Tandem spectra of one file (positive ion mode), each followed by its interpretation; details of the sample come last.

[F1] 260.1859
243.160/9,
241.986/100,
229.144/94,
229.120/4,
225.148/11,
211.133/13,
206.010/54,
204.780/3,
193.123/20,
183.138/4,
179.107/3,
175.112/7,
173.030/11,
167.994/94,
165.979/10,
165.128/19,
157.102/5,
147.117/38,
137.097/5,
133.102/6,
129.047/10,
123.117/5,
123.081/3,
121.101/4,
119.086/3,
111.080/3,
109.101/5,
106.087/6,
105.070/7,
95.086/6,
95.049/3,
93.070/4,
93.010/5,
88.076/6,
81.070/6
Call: Fragment formulas: 229.144 C12H21O4+, 193.123 C12H17O2+, 147.117 C11H15+. Best ion formula, uncertain: C13H26NO4+. Elutes at 8.9 min.

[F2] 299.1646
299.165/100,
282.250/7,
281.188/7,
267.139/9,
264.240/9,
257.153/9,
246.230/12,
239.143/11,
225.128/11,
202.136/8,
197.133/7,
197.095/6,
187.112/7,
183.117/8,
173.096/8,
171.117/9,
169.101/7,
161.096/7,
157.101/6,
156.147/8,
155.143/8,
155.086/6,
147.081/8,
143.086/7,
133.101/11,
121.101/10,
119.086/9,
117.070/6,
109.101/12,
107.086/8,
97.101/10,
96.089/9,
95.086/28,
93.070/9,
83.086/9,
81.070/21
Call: Peaks explained: 109.101 C8H13+, 95.086 C7H11+, 81.070 C6H9+. Best ion formula, uncertain: C19H23O3+. Elutes at 10.4 min.

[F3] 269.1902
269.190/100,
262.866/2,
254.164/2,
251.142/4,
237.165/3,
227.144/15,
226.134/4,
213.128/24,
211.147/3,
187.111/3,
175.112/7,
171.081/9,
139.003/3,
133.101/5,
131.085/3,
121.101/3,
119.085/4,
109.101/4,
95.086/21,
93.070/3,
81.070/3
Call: Composition C19H25O+; not identified further. This scan alone may not settle the call. Elutes at 10.7 min.

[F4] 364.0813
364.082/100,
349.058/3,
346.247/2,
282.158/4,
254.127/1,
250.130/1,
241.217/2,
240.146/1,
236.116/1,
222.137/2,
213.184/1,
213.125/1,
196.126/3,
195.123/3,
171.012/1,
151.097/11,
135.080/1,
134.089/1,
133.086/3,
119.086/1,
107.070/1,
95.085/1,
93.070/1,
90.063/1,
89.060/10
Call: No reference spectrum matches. No confident formula. Low-mass fragments fit 151.097 C6H15O4+, 135.080 C9H11O+, 133.086 C6H13O3+, 119.086 C9H11+, 107.070 C4H11O3+, 93.070 C7H9+, 89.060 C4H9O2+. Often a marker: 133.086 (polyethylene glycol unit), 89.060 (polyethylene glycol unit); isomers are possible. Elutes at 10.7 min.

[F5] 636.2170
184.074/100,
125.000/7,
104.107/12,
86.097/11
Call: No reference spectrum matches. No confident formula. Low-mass fragments fit 104.107 C5H14NO+, 86.097 C5H12N+. Elutes at 8.5 min.

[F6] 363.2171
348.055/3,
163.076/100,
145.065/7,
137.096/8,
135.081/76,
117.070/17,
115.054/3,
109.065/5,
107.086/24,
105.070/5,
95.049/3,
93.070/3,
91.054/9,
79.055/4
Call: C21H31O5+; most likely C21H30O5 as [M+H]+. No structure assigned. Elutes at 9.9 min.

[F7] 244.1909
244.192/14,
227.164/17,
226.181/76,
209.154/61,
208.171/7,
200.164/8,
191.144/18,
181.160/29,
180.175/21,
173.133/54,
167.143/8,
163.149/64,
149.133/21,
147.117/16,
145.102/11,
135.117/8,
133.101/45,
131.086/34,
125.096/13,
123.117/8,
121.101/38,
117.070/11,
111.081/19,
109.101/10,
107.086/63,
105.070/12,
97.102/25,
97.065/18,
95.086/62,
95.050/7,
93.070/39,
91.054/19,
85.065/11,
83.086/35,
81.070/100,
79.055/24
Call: Composition C13H26NO3+; not identified further. This scan alone may not settle the call. Elutes at 11.2 min.
Chance of each structure for C13H25NO3 [M+H]+: 13-amino-13-oxotridecanoic acid, NC(=O)CCCCCCCCCCCC(=O)O (in silico) 0.12; none of these 0.88

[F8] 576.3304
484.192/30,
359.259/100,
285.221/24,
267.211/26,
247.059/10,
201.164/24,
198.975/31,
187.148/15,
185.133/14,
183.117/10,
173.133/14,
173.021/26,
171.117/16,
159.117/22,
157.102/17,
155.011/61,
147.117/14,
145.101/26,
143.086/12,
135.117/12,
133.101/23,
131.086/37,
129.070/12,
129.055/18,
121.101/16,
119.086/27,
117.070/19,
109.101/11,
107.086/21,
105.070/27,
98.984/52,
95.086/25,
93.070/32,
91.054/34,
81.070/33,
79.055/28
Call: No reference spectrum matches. Ranked ion formulas (unconfirmed): C28H51NO9P+ (95% of fragment height). The first would be C28H50NO9P as [M+H]+. Assuming C28H51NO9P+: assigned ions: 359.259 C23H35O3+, 155.011 C3H8O5P+. Elutes at 10.3 min.

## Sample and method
Source given for the study: Ocean Environmental Samples
Acquired on: Q Exactive
Method: Q Exactive
Dataset: 220420 EcoHABMBARI0421 EnvMetabOrbi
Tags: Ocean
Repository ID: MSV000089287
